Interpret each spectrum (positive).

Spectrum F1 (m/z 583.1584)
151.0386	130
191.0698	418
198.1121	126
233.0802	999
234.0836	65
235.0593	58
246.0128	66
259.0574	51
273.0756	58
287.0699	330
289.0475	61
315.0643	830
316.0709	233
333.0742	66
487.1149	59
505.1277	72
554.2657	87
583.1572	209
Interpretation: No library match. Formula candidates: C25H31N2O12S+ (score 0.09, explains 96%). tR 4.1 min.

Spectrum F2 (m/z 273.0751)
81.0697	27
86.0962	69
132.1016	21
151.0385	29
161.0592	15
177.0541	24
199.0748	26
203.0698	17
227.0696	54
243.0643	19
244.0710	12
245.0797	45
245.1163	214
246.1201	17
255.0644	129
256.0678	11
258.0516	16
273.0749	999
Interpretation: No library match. No formula scored well. Precursor loses H2O to 255.0644, CO to 245.0797, CH2O2 to 227.0696, C2H2O3 to 199.0748. Low-mass fragments fit 132.1016 C6H14NO2+, 86.0962 C5H12N+, 81.0697 C6H9+. tR 4.1 min.

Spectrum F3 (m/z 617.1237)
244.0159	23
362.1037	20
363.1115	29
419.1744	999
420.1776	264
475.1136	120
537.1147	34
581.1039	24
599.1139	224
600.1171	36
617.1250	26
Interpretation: Ion formula C30H26NaO13+; adduct and structure open. Another ion of the same compound would help confirm this. Some main peaks are unassigned, so the spectrum may be mixed. tR 4.1 min.

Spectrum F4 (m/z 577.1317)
191.0698	195	C11H11O3+
193.0492	203	C10H9O4+
219.0645	208	C12H11O4+
321.0748	589	C19H13O5+
427.1163	308	C26H19O6+
451.1169	239	C28H19O6+
456.1202	525	C27H20O7+•
459.1433	211	C27H23O7+
469.1270	298	C28H21O7+
471.1004	423
472.1125	461	C27H20O8+•
479.1111	999	C29H19O7+ (loss of CH6O5)
482.0982	919	C28H18O8+•
487.1373	320	C28H23O8+ (loss of C2H2O4)
489.1164	621	C27H21O9+ (loss of C3H4O3)
497.1219	480	C29H21O8+ (loss of CH4O4)
515.1323	585	C29H23O9+ (loss of CH2O3)
559.1207	271	C30H23O11+ (loss of H2O)
Interpretation: [M+H]+ of C30H24O12; a weak lead is COc1cc(O)c2c(c1)C1=C(c3c(O)c(O)cc(C)c3-c3cc(OC)cc(O)c3C(=O)O)C(=O)C(O)=CC1(C)OC2=O or something close to it. tR 4.1 min.
Ranked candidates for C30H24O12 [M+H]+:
  0.41 COc1cc(O)c2c(c1)C1=C(c3c(O)c(O)cc(C)c3-c3cc(OC)cc(O)c3C(=O)O)C(=O)C(O)=CC1(C)OC2=O
  0.59 something else

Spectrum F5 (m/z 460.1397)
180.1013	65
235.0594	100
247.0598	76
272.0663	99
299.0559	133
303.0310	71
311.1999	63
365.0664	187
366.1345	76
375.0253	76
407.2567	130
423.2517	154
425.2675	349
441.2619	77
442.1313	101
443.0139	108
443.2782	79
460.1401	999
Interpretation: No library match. No formula scored well. tR 4.1 min.

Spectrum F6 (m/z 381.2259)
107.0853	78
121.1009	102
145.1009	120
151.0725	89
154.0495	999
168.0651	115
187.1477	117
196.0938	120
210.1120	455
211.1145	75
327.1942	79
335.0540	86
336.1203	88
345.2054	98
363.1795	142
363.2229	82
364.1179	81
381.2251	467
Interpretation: Ion formula C21H33O6+; adduct and structure open. A better scan would help confirm this. tR 4.1 min.

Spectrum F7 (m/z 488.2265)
151.0386	25
153.0906	32
198.1121	663	C10H16NO3+
199.0532	48
199.1154	45
245.1167	344	C15H17O3+
246.1201	31
271.0598	27
272.0656	25
273.1115	999	C16H17O4+
274.1150	99
291.1219	292	C16H19O5+
292.1255	30
294.0488	26
336.0030	33
392.0655	170
410.1499	28
448.1279	123
Interpretation: Tentative composition C26H34NO8+. tR 4.1 min.

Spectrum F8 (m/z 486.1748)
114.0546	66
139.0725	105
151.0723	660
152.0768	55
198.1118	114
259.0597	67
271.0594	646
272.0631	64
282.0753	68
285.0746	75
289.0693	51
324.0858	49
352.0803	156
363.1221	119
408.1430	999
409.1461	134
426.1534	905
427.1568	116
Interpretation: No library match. No formula scored well. Precursor loses C2H4O2 to 426.1534. Low-mass fragments fit 114.0546 C5H8NO2+. tR 4.1 min.

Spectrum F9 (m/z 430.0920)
139.0386	182	C7H7O3+
255.0647	170
257.0803	324
273.0751	716
274.0786	162
285.0750	625
286.0786	162
294.0491	999	C15H11NaO5+•
295.0555	323
337.0625	117
365.0577	285
367.0739	421
368.0760	144
385.0838	130
386.1021	401	C18H21NNaO5S+ (loss of CO2)
411.1071	274
412.0742	273
430.0903	254	precursor
Interpretation: Tentative composition C19H21NNaO7S+. Another ion of the same compound would help confirm this. tR 4.1 min.

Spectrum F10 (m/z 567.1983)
86.0598	687	C4H8NO+
98.0598	144	C5H8NO+
115.0863	999	C5H11N2O+
118.0317	246	C4H8NOS+
147.0583	939	C5H11N2OS+
227.1384	187	C11H19N2O3+
245.0955	108
259.1104	107
272.0812	202	C11H16N2O4S+•
277.0520	266	C14H13O4S+
303.0311	350	C15H11O5S+
347.0427	112	C13H15O9S+
393.1465	310	C19H25N2O5S+
401.1154	108	C20H21N2O5S+
419.1257	507	C20H23N2O6S+
437.1365	538	C20H25N2O7S+
531.1819	96
549.1938	169
Interpretation: Tentative composition C26H35N2O10S+. tR 4.1 min.

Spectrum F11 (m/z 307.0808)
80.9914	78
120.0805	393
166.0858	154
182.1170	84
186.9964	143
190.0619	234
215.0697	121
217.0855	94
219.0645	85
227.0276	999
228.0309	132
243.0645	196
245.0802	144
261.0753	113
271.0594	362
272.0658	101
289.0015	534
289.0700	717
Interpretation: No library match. No formula scored well. Precursor loses H2O to 289.0700, 2 H2O to 271.0594, CH2O2 to 261.0753, CH2O2 + H2O to 243.0645. Low-mass fragments fit 120.0805 C8H10N+. tR 4.1 min.

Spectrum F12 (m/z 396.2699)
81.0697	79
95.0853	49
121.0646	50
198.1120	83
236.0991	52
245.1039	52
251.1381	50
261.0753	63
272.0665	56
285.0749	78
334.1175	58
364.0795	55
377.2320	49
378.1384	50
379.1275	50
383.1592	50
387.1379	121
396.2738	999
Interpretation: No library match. No formula scored well. Low-mass fragments fit 121.0646 C8H9O+, 95.0853 C7H11+, 81.0697 C6H9+. tR 4.2 min.

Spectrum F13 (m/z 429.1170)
139.0387	194	C7H7O3+
245.0805	70	C14H13O4+
255.0646	238	C15H11O4+
257.0802	410	C15H13O4+
273.0752	999	C15H13O5+
274.0785	102
285.0750	951	C16H13O5+
286.0786	89
337.0629	77
346.0076	100
364.0186	72
365.0585	210
367.0736	283
369.0237	63
385.0841	137
393.0614	92
411.1072	507	C22H19O8+ (loss of H2O)
412.1134	61
Interpretation: C22H21O9+; most likely C22H20O9 as [M+H]+. No structure assigned. tR 4.2 min.

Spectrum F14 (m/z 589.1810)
171.0557	93
177.0873	55
207.0986	65	C10H16NaO3+
227.0692	59
245.0799	92
246.0129	63
255.0632	269	C7H15N2O6S+
259.0594	105
273.0748	999
274.0780	117
299.0752	102	C13H15O8+
313.0697	113
316.0868	49
317.0818	506	C15H18NaO4S+
325.0334	61
347.0430	86	C13H15O9S+
469.0844	49
571.1702	51	C26H32N2NaO9S+ (loss of H2O)
Interpretation: Tentative composition C26H34N2NaO10S+. Another ion of the same compound would help confirm this. tR 4.2 min.

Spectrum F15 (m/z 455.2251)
208.0689	10
250.1518	12
273.0755	8
292.1259	10
306.1413	23	C13H21N3NaO4+
313.1624	115	C15H22N4NaO2+
321.1887	47	C14H26N4NaO3+
331.1729	160	C15H24N4NaO3+
332.1759	11
349.1835	359	C15H26N4NaO4+
350.1864	23
455.2251	999	precursor
Interpretation: [M+Na]+ of C22H32N4O5; a weak lead is CC(C)CC1NC(=O)C(C)N(C)C(=O)CNC(=O)C(C(O)c2ccccc2)N(C)C1=O or something close to it. tR 4.2 min.
Ranked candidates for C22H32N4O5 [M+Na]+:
  0.52 CC(C)CC1NC(=O)C(C)N(C)C(=O)CNC(=O)C(C(O)c2ccccc2)N(C)C1=O
  0.48 something else

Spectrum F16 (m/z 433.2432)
58.0653	999	C3H8N+
115.0863	159	C5H11N2O+
132.0804	127	C9H10N+
134.0961	128	C9H12N+
141.0655	150	C6H9N2O2+
143.0812	127	C6H11N2O2+
160.0753	955	C10H10NO+
169.0603	232	C7H9N2O3+
171.1487	230	C9H19N2O+
199.1436	280	C10H19N2O2+
210.1595	140	C11H20N3O+
214.1181	582	C9H16N3O3+
217.0967	210	C12H13N2O2+
238.1544	423	C12H20N3O2+
302.1492	150	C16H20N3O3+
312.1697	141	C18H22N3O2+
327.2020	155	C15H27N4O4+
415.2328	262	C22H31N4O4+ (loss of H2O)
Interpretation: [M+H]+ of C22H32N4O5; a weak lead is CC(C)CC1NC(=O)C(C)N(C)C(=O)CNC(=O)C(C(O)c2ccccc2)N(C)C1=O or something close to it. Class: Carboxylic acids and derivatives. tR 4.2 min.
Ranked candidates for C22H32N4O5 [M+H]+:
  0.66 CC(C)CC1NC(=O)C(C)N(C)C(=O)CNC(=O)C(C(O)c2ccccc2)N(C)C1=O
  0.34 something else

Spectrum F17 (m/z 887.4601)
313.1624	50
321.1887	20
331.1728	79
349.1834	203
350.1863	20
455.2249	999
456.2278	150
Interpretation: [2M+Na]+ of C22H32N4O5; a weak lead is CC(C)CC1NC(=O)C(C)N(C)C(=O)CNC(=O)C(C(O)c2ccccc2)N(C)C1=O or something close to it. Class: Carboxylic acids and derivatives. Another ion of the same compound would help confirm this. tR 4.2 min.

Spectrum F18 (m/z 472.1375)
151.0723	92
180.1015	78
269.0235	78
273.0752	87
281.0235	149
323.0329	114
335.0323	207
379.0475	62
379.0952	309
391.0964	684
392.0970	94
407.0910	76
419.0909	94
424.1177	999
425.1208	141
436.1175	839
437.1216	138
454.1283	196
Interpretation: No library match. No formula scored well. Precursor loses H2O to 454.1283, 2 H2O to 436.1175. tR 4.2 min.

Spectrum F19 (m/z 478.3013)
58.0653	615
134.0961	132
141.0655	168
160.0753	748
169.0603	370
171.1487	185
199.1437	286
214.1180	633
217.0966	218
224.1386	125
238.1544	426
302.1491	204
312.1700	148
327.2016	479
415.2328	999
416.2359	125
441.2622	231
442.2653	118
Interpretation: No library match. Formula candidates: C24H40N5O5+ (score 0.16, explains 85%). Low-mass fragments fit 171.1487 C9H19N2O+, 169.0603 C7H9N2O3+, 141.0655 C6H9N2O2+, 134.0961 C9H12N+, 58.0653 C3H8N+. tR 4.2 min.

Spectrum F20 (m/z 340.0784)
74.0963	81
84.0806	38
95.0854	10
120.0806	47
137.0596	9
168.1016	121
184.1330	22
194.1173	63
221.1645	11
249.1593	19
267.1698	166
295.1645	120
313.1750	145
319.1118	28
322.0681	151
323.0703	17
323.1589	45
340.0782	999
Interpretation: Ion formula C16H15NNaO6+; adduct and structure open. Another ion of the same compound would help confirm this. tR 4.2 min.

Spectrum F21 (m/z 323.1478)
71.0491	164	C4H7O+
81.0697	820	C6H9+
95.0853	647	C7H11+
99.0803	198	C6H11O+
109.0646	666	C7H9O+
113.0958	162	C7H13O+
123.0438	346	C7H7O2+
123.0801	596	C8H11O+
131.0853	139	C10H11+
137.0595	999	C8H9O2+
149.0958	265	C10H13O+
155.1063	280	C9H15O2+
167.0335	554	C8H7O4+
169.0491	240	C8H9O4+
177.0905	265	C11H13O2+
195.0285	478	C9H7O5+
269.1530	132
305.1744	137
Interpretation: [M+H]+ of C17H22O6; probably COC1CCCC(C)OC(=O)Cc2cc(O)cc(O)c2C(=O)C1 or a near isomer. tR 4.2 min.
Ranked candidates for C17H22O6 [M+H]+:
  0.27 COC1CCCC(C)OC(=O)Cc2cc(O)cc(O)c2C(=O)C1
  0.09 COC1CCC(=O)c2c(O)cc(O)cc2CC(=O)OC(C)CC1
  0.03 7-methoxyresorcylide, COC1CCCC(C)OC(=O)c2c(O)cc(O)cc2CC(=O)C1
  0.61 something else

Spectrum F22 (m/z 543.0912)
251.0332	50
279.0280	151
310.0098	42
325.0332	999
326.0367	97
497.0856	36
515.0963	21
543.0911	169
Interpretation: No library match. No formula scored well. tR 4.2 min.

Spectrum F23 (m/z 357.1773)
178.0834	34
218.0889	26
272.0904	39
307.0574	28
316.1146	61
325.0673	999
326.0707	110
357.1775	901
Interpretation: Ion formula C18H26N2NaO4+; adduct and structure open. A better scan would help confirm this. tR 4.2 min.

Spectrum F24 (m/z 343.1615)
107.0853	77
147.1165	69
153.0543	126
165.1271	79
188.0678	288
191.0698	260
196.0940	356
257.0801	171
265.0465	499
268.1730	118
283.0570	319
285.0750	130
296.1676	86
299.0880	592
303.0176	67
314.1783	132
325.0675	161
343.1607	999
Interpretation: Ion formula C17H24N2NaO4+; adduct and structure open. A better scan would help confirm this. tR 4.2 min.

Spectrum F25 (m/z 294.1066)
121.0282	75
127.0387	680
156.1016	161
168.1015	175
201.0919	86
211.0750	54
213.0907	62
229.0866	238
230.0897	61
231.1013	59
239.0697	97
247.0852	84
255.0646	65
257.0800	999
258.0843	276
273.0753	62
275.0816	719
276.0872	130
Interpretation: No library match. No formula scored well. Low-mass fragments fit 156.1016 C8H14NO2+, 127.0387 C6H7O3+. tR 4.2 min.

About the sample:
Organism or sample type: Alternaria
Instrument: Q Exactive
Preparation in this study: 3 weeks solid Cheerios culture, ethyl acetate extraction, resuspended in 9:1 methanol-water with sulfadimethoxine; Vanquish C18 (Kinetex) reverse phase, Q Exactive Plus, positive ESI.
Material: fungal culture extract
Method: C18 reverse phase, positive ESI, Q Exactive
Time: 3 weeks
Extract: ethyl acetate
Title: Chemical and Genetic Fungal Diversity
Repository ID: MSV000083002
